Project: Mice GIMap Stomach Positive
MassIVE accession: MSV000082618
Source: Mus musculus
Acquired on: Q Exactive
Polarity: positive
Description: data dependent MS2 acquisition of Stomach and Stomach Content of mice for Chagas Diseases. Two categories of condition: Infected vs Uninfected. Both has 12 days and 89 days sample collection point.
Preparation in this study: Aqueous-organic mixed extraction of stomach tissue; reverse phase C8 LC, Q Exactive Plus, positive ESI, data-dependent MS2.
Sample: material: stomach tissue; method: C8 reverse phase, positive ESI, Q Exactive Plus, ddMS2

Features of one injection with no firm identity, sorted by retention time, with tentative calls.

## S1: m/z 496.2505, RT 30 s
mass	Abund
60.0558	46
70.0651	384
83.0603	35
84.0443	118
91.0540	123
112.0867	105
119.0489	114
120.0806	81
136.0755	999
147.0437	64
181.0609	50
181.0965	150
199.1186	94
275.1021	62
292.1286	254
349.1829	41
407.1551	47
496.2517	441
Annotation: Best ion formula, uncertain: C21H34N7O7+. Class: Polypeptides.
Assigned peaks: 496.2517 = C21H34N7O7+ (precursor); 407.1551 = C18H23N4O7+ (loss of C3H11N3); 349.1829 = C12H25N6O6+ (loss of C9H9NO); 292.1286 = C14H18N3O4+; 275.1021 = C14H15N2O4+; 199.1186 = C8H15N4O2+; 181.0965 = C9H13N2O2+; 181.0609 = C8H9N2O3+; 147.0437 = C9H7O2+; 136.0755 = C8H10NO+; 120.0806 = C8H10N+; 119.0489 = C8H7O+; 112.0867 = C5H10N3+; 91.0540 = C7H7+; 84.0443 = C4H6NO+; 70.0651 = C4H8N+

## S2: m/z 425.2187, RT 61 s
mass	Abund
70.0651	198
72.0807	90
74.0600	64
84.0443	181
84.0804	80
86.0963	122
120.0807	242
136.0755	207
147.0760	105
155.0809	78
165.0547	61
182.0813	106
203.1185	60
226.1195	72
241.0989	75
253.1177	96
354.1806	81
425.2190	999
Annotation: Best ion formula, uncertain: C17H31N5NaO6+. The selected precursor is its M+1 isotope peak.

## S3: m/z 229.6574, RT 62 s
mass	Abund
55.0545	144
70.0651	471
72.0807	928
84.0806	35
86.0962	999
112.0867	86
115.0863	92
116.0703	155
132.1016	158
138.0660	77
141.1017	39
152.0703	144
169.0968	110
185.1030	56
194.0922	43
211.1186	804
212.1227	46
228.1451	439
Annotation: Unknown.

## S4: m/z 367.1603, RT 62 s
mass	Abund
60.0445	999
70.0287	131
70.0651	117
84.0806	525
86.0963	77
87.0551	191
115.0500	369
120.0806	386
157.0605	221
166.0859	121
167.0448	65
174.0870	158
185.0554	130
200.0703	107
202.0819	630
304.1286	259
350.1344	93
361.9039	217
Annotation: Tentatively Ser-Asn-Phe, NC(=O)CC(NC(=O)C(N)CO)C(=O)NC(Cc1ccccc1)C(=O)O or a related isomer (C16H22N4O6, [M+H]+).
Possible structures for C16H22N4O6 [M+H]+ (probability): Ser-Asn-Phe, NC(=O)CC(NC(=O)C(N)CO)C(=O)NC(Cc1ccccc1)C(=O)O, p=53%; Asn-Ser-Phe, NC(=O)CC(N)C(=O)NC(CO)C(=O)NC(Cc1ccccc1)C(=O)O, p=4%; none of these, p=43%
Assigned peaks: 350.1344 = C16H20N3O6+ (loss of NH3); 304.1286 = C15H18N3O4+ (loss of CH5NO2); 202.0819 = C7H12N3O4+ (loss of C9H11NO2); 200.0703 = C12H10NO2+ (loss of C4H13N3O4); 185.0554 = C7H9N2O4+ (loss of C9H14N2O2); 174.0870 = C6H12N3O3+ (loss of C10H11NO3); 167.0448 = C7H7N2O3+; 166.0859 = C9H12NO2+; 157.0605 = C6H9N2O3+; 120.0806 = C8H10N+; 115.0500 = C4H7N2O2+; 87.0551 = C3H7N2O+; 86.0963 = C5H12N+; 84.0806 = C5H10N+; 70.0651 = C4H8N+; 70.0287 = C3H4NO+; 60.0445 = C2H6NO+

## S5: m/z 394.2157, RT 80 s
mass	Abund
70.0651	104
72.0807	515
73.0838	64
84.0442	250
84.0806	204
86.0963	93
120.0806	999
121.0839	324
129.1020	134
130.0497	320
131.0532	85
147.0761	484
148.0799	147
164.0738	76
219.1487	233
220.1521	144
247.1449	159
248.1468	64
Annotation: Fragments with one fitting formula: 147.0761 C5H11N2O3+, 130.0497 C5H8NO3+, 129.1020 C6H13N2O+, 120.0806 C8H10N+, 86.0963 C5H12N+, 84.0806 C5H10N+, 84.0442 C4H6NO+, 72.0807 C4H10N+, 70.0651 C4H8N+.

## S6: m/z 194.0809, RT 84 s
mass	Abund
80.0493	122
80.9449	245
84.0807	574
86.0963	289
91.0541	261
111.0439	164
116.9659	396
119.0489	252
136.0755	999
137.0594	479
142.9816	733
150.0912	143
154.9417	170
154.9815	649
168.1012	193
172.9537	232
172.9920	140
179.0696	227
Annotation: Best ion formula, uncertain: C10H12NO3+.

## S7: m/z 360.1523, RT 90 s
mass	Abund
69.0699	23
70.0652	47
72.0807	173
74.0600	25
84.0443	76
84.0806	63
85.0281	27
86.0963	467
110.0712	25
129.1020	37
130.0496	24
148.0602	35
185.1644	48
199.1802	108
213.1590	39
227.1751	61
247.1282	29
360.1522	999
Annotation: Likely formula C16H23N3O5 ([M+Na]+, ion C16H23N3NaO5+). This ion alone may not settle the call.
Assigned peaks: 360.1522 = C16H23N3NaO5+ (precursor); 247.1282 = C10H19N2O5+ (loss of C6H4NNa); 213.1590 = C11H21N2O2+ (loss of C5H2NNaO3); 185.1644 = C10H21N2O+ (loss of C6H2NNaO4); 148.0602 = C5H10NO4+; 130.0496 = C5H8NO3+; 129.1020 = C6H13N2O+; 110.0712 = C5H8N3+; 86.0963 = C5H12N+; 85.0281 = C4H5O2+; 84.0806 = C5H10N+; 84.0443 = C4H6NO+; 74.0600 = C3H8NO+; 72.0807 = C4H10N+; 70.0652 = C4H8N+; 69.0699 = C5H9+

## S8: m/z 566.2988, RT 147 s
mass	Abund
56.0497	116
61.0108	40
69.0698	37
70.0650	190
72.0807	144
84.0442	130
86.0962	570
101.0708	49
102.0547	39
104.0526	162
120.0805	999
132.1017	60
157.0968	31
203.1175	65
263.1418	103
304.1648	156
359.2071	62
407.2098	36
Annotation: Likely formula C27H43N5O6S ([M+H]+, ion C27H44N5O6S+).
Possible structures for C27H43N5O6S [M+H]+ (probability): CSCCC(NC=O)C(=O)NC(CC(C)C)C(=O)NC(Cc1ccccc1)C(=O)NC(CCCCN)C(=O)O, p=37%; CSCCC(NC=O)C(=O)NC(CC(C)C)C(=O)NC(CCCCN)C(=O)NC(Cc1ccccc1)C(=O)O, p=7%; CSCCC(NC=O)C(=O)NC(CC(C)C)C(=O)NC(Cc1ccccc1)C(=O)NCCCCC(N)C(=O)O, p=4%; none of these, p=52%
Assigned peaks: 359.2071 = C19H27N4O3+; 304.1648 = C16H22N3O3+; 203.1175 = C12H15N2O+; 132.1017 = C6H14NO2+; 120.0805 = C8H10N+; 104.0526 = C4H10NS+; 101.0708 = C4H9N2O+; 86.0962 = C5H12N+; 84.0442 = C4H6NO+; 72.0807 = C4H10N+; 70.0650 = C4H8N+; 56.0497 = C3H6N+

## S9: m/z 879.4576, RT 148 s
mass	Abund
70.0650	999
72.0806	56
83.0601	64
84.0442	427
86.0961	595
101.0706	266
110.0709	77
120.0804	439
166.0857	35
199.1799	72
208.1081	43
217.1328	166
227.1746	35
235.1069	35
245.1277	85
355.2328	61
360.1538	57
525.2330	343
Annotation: Best ion formula, uncertain: C44H63N8O11+.
Assigned peaks: 360.1538 = C18H22N3O5+; 245.1277 = C14H17N2O2+; 217.1328 = C13H17N2O+; 208.1081 = C10H14N3O2+; 199.1799 = C11H23N2O+; 120.0804 = C8H10N+; 110.0709 = C5H8N3+; 101.0706 = C4H9N2O+; 86.0961 = C5H12N+; 84.0442 = C4H6NO+; 83.0601 = C4H7N2+; 72.0806 = C4H10N+; 70.0650 = C4H8N+

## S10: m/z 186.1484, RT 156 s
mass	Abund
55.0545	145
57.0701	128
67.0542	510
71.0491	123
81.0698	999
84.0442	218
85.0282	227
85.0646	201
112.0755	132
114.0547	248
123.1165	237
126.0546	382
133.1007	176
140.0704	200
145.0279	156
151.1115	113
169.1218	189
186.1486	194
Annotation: Likely formula C10H19NO2 ([M+H]+, ion C10H20NO2+).
Possible structures for C10H19NO2 [M+H]+ (probability): 2-aminodec-4-enoic acid, CCCCCC=CCC(N)C(=O)O, p=22%; Atagabalin, CC1CC(CN)(CC(=O)O)CC1C, p=10%; 3-aminodec-4-enoic acid, CCCCCC=CC(N)CC(=O)O, p=3%; none of these, p=65%
Assigned peaks: 186.1486 = C10H20NO2+ (precursor); 169.1218 = C10H17O2+ (loss of NH3); 151.1115 = C10H15O+ (loss of H2O + NH3); 133.1007 = C10H13+ (loss of 2 H2O + NH3); 123.1165 = C9H15+ (loss of CH5NO2); 114.0547 = C5H8NO2+ (loss of C5H12); 112.0755 = C6H10NO+ (loss of C4H10O); 85.0646 = C5H9O+ (loss of C5H11NO); 85.0282 = C4H5O2+ (loss of C6H15N); 84.0442 = C4H6NO+ (loss of C6H14O); 81.0698 = C6H9+ (loss of C4H11NO2); 71.0491 = C4H7O+ (loss of C6H13NO); 67.0542 = C5H7+ (loss of C5H13NO2); 57.0701 = C4H9+ (loss of C6H11NO2); 55.0545 = C4H7+ (loss of C6H13NO2)

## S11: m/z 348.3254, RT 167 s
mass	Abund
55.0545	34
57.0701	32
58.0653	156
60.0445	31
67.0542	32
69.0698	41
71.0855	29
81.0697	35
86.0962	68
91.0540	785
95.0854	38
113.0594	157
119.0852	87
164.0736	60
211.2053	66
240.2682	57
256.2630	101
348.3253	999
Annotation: Likely formula C23H42NO ([M]+, ion C23H42NO+). Class: Benzene and substituted derivatives.
Possible structures for C23H42NO [M]+ (probability): CCCCCCCCCCCCC(O)C[N+](C)(C)Cc1ccccc1 (in silico), p=8%; CC(O)CCCCCCCCCCCC[N+](C)(C)Cc1ccccc1 (in silico), p=3%; none of these, p=89%
Assigned peaks: 348.3253 = C23H42NO+ (precursor); 256.2630 = C16H34NO+ (loss of C7H8); 240.2682 = C16H34N+ (loss of C7H8O); 211.2053 = C14H27O+ (loss of C9H15N); 119.0852 = C9H11+; 95.0854 = C7H11+; 91.0540 = C7H7+; 86.0962 = C5H12N+; 81.0697 = C6H9+; 69.0698 = C5H9+; 67.0542 = C5H7+; 58.0653 = C3H8N+; 57.0701 = C4H9+; 55.0545 = C4H7+

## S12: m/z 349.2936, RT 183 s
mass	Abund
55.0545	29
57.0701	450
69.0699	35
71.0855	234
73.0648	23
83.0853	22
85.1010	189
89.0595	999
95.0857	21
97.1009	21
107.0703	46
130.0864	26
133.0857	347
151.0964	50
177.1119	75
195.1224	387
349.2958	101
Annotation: Likely 2-[2-[2-(2-undecoxyethoxy)ethoxy]ethoxy]ethanol, CCCCCCCCCCCOCCOCCOCCOCCO or a close isomer (C19H40O5, [M+H]+). Class: Organooxygen compounds.
Possible structures for C19H40O5 [M+H]+ (probability): 2-[2-[2-(2-undecoxyethoxy)ethoxy]ethoxy]ethanol, CCCCCCCCCCCOCCOCCOCCOCCO, p=72%; none of these, p=28%
Assigned peaks: 349.2958 = C19H41O5+ (precursor); 195.1224 = C8H19O5+ (loss of C11H22); 151.0964 = C6H15O4+ (loss of C13H26O); 107.0703 = C4H11O3+; 85.1010 = C6H13+; 71.0855 = C5H11+; 57.0701 = C4H9+

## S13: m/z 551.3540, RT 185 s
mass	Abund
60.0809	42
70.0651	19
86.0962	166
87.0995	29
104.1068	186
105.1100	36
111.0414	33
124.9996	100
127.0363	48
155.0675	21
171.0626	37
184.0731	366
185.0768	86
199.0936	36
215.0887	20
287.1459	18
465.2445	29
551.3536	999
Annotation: Best ion formula, uncertain: C27H53NO8P+. The selected precursor is its M+1 isotope peak.

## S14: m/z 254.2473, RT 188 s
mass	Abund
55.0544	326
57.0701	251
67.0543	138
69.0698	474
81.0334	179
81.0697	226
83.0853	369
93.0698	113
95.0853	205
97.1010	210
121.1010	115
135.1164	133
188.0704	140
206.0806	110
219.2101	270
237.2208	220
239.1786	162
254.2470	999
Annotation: Likely formula C16H31NO ([M+H]+, ion C16H32NO+).
Assigned peaks: 254.2470 = C16H32NO+ (precursor); 237.2208 = C16H29O+ (loss of NH3); 219.2101 = C16H27+ (loss of H2O + NH3); 135.1164 = C10H15+ (loss of C6H17NO); 121.1010 = C9H13+ (loss of C7H19NO); 97.1010 = C7H13+ (loss of C9H19NO); 95.0853 = C7H11+ (loss of C9H21NO); 93.0698 = C7H9+ (loss of C9H23NO); 83.0853 = C6H11+ (loss of C10H21NO); 81.0697 = C6H9+ (loss of C10H23NO); 81.0334 = C5H5O+ (loss of C11H27N); 69.0698 = C5H9+ (loss of C11H23NO); 67.0543 = C5H7+ (loss of C11H25NO); 57.0701 = C4H9+ (loss of C12H23NO); 55.0544 = C4H7+ (loss of C12H25NO)

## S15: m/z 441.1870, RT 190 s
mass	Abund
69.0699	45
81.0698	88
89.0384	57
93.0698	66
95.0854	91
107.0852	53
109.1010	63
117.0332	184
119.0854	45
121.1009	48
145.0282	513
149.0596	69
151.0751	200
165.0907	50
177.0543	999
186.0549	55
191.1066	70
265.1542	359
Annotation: Fragments with one fitting formula: 151.0751 C9H11O2+, 109.1010 C8H13+, 107.0852 C8H11+, 95.0854 C7H11+, 93.0698 C7H9+, 89.0384 C7H5+, 81.0698 C6H9+. Candidate ion formulas, none certain: C20H29N2O9+ 0.09.

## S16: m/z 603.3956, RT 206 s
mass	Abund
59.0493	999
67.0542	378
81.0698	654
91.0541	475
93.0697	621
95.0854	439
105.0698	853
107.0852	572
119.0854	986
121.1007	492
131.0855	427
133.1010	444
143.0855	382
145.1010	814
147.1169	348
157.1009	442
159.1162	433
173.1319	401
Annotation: Fragments with one fitting formula: 173.1319 C13H17+, 159.1162 C12H15+, 157.1009 C12H13+, 147.1169 C11H15+, 145.1010 C11H13+, 143.0855 C11H11+, 133.1010 C10H13+, 131.0855 C10H11+, 121.1007 C9H13+, 119.0854 C9H11+, 107.0852 C8H11+, 105.0698 C8H9+, 95.0854 C7H11+, 93.0697 C7H9+, 91.0541 C7H7+, 81.0698 C6H9+, 67.0542 C5H7+, 59.0493 C3H7O+. Candidate ion formulas, none certain: C29H55N4O9+ 0.33.

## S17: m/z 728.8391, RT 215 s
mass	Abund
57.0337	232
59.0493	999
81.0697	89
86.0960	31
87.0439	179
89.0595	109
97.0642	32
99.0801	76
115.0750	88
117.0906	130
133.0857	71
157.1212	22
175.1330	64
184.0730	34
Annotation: Fragments with one fitting formula: 133.0857 C6H13O3+, 117.0906 C6H13O2+, 115.0750 C6H11O2+, 99.0801 C6H11O+, 89.0595 C4H9O2+, 87.0439 C4H7O2+, 81.0697 C6H9+, 59.0493 C3H7O+, 57.0337 C3H5O+.

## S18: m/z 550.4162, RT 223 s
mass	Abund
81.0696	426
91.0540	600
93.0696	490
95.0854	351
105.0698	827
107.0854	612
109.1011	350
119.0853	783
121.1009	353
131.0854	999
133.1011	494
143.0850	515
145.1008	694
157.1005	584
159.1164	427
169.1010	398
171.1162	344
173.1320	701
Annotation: Fragments with one fitting formula: 173.1320 C13H17+, 171.1162 C13H15+, 169.1010 C13H13+, 159.1164 C12H15+, 157.1005 C12H13+, 145.1008 C11H13+, 143.0850 C11H11+, 133.1011 C10H13+, 131.0854 C10H11+, 121.1009 C9H13+, 119.0853 C9H11+, 109.1011 C8H13+, 107.0854 C8H11+, 105.0698 C8H9+, 95.0854 C7H11+, 93.0696 C7H9+, 91.0540 C7H7+, 81.0696 C6H9+.

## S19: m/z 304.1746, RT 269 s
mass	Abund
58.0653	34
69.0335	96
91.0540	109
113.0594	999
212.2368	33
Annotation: Tentatively C=C(C)C(=O)OCCOCCOCCOC(=O)C(=C)C or a related isomer (C14H22O6, [M+NH4]+). Class: Carboxylic acids and derivatives.
Possible structures for C14H22O6 [M+NH4]+ (probability): C=C(C)C(=O)OCCOCCOCCOC(=O)C(=C)C, p=44%; none of these, p=56%
Assigned peaks: 113.0594 = C6H9O2+ (loss of C8H17NO4); 91.0540 = C7H7+; 69.0335 = C4H5O+

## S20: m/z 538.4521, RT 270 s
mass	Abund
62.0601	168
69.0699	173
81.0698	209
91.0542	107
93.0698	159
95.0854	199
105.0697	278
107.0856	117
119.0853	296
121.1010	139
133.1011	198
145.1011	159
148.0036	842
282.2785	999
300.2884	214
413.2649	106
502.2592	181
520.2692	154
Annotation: Fragments with one fitting formula: 145.1011 C11H13+, 133.1011 C10H13+, 121.1010 C9H13+, 119.0853 C9H11+, 107.0856 C8H11+, 105.0697 C8H9+, 95.0854 C7H11+, 93.0698 C7H9+, 91.0542 C7H7+, 81.0698 C6H9+, 69.0699 C5H9+, 62.0601 C2H8NO+.

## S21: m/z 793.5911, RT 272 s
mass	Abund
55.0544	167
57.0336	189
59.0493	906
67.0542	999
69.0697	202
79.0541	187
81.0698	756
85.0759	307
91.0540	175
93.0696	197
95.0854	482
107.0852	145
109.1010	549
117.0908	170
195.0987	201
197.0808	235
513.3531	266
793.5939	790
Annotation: Fragments with one fitting formula: 117.0908 C6H13O2+, 109.1010 C8H13+, 107.0852 C8H11+, 95.0854 C7H11+, 93.0696 C7H9+, 91.0540 C7H7+, 85.0759 C4H9N2+, 81.0698 C6H9+, 79.0541 C6H7+, 69.0697 C5H9+, 67.0542 C5H7+, 59.0493 C3H7O+, 57.0336 C3H5O+, 55.0544 C4H7+.

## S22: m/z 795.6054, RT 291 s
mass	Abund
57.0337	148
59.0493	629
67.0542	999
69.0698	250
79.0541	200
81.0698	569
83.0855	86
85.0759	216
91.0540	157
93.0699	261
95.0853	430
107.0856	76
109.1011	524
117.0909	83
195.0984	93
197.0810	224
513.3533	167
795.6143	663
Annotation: Fragments with one fitting formula: 117.0909 C6H13O2+, 109.1011 C8H13+, 107.0856 C8H11+, 95.0853 C7H11+, 93.0699 C7H9+, 91.0540 C7H7+, 85.0759 C4H9N2+, 83.0855 C6H11+, 81.0698 C6H9+, 79.0541 C6H7+, 69.0698 C5H9+, 67.0542 C5H7+, 59.0493 C3H7O+, 57.0337 C3H5O+.

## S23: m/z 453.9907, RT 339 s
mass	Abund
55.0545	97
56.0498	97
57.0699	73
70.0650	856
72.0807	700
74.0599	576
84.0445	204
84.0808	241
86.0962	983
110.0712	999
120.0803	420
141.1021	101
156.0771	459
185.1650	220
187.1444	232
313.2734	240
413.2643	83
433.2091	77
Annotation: Fragments with one fitting formula: 141.1021 C7H13N2O+, 120.0803 C8H10N+, 110.0712 C5H8N3+, 86.0962 C5H12N+, 84.0808 C5H10N+, 84.0445 C4H6NO+, 74.0599 C3H8NO+, 72.0807 C4H10N+, 70.0650 C4H8N+, 57.0699 C4H9+, 56.0498 C3H6N+, 55.0545 C4H7+.

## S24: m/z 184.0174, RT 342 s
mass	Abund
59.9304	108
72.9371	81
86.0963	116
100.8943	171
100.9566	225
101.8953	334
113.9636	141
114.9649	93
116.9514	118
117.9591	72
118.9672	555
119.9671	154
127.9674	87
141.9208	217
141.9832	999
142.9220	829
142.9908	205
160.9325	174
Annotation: Reads as inorganic or metal-containing ion.

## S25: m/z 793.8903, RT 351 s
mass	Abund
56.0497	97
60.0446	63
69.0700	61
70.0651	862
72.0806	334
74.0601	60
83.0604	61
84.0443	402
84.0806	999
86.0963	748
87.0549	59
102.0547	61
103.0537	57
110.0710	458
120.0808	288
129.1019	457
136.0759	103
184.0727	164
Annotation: Fragments with one fitting formula: 136.0759 C8H10NO+, 129.1019 C6H13N2O+, 120.0808 C8H10N+, 110.0710 C5H8N3+, 103.0537 C8H7+, 102.0547 C4H8NO2+, 87.0549 C3H7N2O+, 86.0963 C5H12N+, 84.0806 C5H10N+, 84.0443 C4H6NO+, 83.0604 C4H7N2+, 74.0601 C3H8NO+, 72.0806 C4H10N+, 70.0651 C4H8N+, 69.0700 C5H9+, 60.0446 C2H6NO+, 56.0497 C3H6N+.

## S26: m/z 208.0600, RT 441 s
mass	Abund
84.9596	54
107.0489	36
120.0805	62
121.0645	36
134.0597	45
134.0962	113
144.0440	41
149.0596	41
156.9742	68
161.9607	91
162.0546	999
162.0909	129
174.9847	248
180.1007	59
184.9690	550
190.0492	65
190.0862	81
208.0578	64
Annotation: Likely formula C10H9NO4 ([M+H]+, ion C10H10NO4+).
